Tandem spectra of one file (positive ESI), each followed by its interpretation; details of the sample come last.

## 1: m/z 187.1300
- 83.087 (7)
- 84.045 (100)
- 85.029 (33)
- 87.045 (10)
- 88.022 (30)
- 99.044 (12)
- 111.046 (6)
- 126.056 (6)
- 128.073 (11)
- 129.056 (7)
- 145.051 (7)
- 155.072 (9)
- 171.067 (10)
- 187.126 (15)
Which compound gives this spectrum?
Not annotated. Eluted at 13 s.

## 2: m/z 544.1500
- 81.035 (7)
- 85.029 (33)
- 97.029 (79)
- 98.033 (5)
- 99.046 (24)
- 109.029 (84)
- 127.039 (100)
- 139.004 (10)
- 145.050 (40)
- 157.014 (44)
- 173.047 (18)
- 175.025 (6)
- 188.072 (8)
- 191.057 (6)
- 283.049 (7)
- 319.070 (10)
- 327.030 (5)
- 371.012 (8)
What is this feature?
Fragments with one fitting formula: 157.014 C6H5O5+, 127.039 C6H7O3+, 109.029 C6H5O2+, 97.029 C5H5O2+, 85.029 C4H5O2+. Eluted at 40 s.

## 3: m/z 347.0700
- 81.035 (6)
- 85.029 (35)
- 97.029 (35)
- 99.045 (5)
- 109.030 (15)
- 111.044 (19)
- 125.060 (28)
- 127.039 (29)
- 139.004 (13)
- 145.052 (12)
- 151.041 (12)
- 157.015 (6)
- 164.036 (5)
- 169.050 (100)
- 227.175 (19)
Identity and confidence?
Fragments with one fitting formula: 127.039 C6H7O3+, 125.060 C7H9O2+, 111.044 C6H7O2+, 97.029 C5H5O2+, 85.029 C4H5O2+. Eluted at 42 s.

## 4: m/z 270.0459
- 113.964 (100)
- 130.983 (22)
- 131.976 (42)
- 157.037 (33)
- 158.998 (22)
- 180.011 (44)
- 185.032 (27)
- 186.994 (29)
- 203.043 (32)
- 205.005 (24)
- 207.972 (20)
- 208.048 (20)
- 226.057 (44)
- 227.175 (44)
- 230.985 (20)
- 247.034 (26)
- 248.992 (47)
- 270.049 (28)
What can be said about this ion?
Losses from the precursor: CO2 to 226.057. Eluted at 47 s.

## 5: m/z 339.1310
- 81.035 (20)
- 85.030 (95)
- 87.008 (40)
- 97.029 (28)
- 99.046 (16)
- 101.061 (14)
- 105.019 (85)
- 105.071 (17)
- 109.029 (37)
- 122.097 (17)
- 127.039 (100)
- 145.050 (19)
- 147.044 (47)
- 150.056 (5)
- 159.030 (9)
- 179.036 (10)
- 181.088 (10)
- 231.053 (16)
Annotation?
Fragments with one fitting formula: 127.039 C6H7O3+, 122.097 C8H12N+, 109.029 C6H5O2+, 105.019 C3H5O4+, 97.029 C5H5O2+, 87.008 C3H3O3+. Eluted at 48 s.

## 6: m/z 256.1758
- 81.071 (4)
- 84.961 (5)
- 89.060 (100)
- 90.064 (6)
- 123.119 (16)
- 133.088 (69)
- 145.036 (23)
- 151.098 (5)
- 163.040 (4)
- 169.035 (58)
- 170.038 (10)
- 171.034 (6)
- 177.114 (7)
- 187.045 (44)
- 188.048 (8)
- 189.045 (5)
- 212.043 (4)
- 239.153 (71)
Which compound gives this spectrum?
The ion is C10H26NO6+. This ion alone may not settle the call. Eluted at 64 s.

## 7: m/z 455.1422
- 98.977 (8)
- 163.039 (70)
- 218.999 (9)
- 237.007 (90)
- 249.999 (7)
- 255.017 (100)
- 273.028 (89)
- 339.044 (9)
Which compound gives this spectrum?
Formula candidates: C21H24N2NaO8+ (88% of fragment height). Eluted at 100 s.

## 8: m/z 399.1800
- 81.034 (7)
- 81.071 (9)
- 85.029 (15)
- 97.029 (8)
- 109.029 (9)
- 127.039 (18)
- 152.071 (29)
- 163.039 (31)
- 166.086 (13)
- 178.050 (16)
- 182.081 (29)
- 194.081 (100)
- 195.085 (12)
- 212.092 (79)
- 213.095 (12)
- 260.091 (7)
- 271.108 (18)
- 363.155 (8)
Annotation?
Fragments with one fitting formula: 152.071 C8H10NO2+, 127.039 C6H7O3+, 109.029 C6H5O2+, 97.029 C5H5O2+, 85.029 C4H5O2+, 81.071 C6H9+, 81.034 C5H5O+. Eluted at 103 s.

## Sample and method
Organism: Zea mays
MS platform: Q-Exactive
Method: Q-Exactive LC-MS/MS
Health: infected
Project: 3D-Maize I
